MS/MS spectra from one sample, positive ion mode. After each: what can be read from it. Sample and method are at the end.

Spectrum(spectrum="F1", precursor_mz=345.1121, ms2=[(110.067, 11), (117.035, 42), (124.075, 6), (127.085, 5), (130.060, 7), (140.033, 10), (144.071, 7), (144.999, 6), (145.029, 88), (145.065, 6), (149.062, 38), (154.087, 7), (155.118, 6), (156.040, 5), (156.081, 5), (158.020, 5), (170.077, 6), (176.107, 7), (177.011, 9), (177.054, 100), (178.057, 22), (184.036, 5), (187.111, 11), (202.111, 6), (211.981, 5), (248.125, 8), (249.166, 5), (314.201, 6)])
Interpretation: C19H18FO5+; most likely C19H17FO5 as [M+H]+. No structure assigned. A better scan would help confirm this. Eluted at 2.8 min.
Ranked candidates for C19H17FO5 [M+H]+: COc1cc(C=CC(=O)OC(C)C(=O)c2ccc(F)cc2)ccc1O: 19%; not listed: 81%
Peak assignments: 187.111 C13H15O+; 117.035 C5H6FO2+

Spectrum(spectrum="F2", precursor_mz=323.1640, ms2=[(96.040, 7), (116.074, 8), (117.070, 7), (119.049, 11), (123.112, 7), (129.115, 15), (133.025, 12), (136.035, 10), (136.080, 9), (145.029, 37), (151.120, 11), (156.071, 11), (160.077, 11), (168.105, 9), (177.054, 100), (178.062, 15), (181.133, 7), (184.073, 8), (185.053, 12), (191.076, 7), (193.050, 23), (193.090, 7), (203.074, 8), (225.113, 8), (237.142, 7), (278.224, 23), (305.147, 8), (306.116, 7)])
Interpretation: Low-mass fragments fit 117.070 C9H9+. Eluted at 3.0 min.

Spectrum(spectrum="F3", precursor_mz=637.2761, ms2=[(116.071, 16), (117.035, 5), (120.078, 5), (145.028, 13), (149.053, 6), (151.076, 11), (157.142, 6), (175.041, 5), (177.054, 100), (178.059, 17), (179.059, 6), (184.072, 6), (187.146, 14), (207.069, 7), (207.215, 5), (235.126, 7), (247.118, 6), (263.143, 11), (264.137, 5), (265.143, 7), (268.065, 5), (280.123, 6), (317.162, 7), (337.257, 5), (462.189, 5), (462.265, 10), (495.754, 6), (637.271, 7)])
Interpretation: Low-mass fragments fit 151.076 C9H11O2+, 116.071 C5H10NO2+. Eluted at 4.3 min.

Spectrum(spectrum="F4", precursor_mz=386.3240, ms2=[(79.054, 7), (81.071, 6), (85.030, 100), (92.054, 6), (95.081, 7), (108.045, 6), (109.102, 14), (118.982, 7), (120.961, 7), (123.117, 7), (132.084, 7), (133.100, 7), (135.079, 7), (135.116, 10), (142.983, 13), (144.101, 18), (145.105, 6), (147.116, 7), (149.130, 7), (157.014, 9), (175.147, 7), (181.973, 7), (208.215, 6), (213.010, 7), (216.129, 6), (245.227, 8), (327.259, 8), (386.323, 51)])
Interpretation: Low-mass fragments fit 147.116 C11H15+, 135.116 C10H15+, 133.100 C10H13+, 123.117 C9H15+, 79.054 C6H7+. Eluted at 7.9 min.

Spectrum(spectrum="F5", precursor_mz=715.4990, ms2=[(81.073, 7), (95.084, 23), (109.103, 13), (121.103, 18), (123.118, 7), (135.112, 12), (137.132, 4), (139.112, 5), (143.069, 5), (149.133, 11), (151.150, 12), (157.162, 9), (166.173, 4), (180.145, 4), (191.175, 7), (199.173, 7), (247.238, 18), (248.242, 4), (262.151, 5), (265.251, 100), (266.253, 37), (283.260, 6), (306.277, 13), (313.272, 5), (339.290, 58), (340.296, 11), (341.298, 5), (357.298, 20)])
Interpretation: C40H67N4O7+; most likely C40H66N4O7 as [M+H]+. No structure assigned. Likely class: Polypeptides. A better scan would help confirm this. Eluted at 8.3 min.
Peak assignments: 357.298 C21H41O4+; 339.290 C21H39O3+; 306.277 C20H36NO+; 247.238 C13H31N2O2+; 191.175 C9H23N2O2+; 149.133 C11H17+; 143.069 C7H11O3+; 139.112 C9H15O+; 137.132 C10H17+; 135.112 C5H15N2O2+; 95.084 C7H11+

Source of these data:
Source: Mus musculus
Mass spectrometer: maXis
Preparation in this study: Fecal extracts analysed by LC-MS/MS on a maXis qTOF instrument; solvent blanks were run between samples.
Run details: material: feces; method: maXis qTOF, LC-MS/MS; treatment: antibiotics (ampicillin, vancomycin, neomycin, metronidazole) and bile acid gavage; time: 24 hours
Data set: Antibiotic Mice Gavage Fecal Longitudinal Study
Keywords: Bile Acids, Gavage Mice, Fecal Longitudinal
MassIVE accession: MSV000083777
